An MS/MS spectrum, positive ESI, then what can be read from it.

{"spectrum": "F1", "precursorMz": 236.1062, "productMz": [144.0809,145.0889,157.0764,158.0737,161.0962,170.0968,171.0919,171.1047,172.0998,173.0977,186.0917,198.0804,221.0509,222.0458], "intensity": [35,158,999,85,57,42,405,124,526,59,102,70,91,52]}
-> No formula scored well. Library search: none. It comes off at 11.7 min.

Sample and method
Source given for the study: environmental samples
Sample: method: amino acid targeted analysis; material: fracking fluid
Project: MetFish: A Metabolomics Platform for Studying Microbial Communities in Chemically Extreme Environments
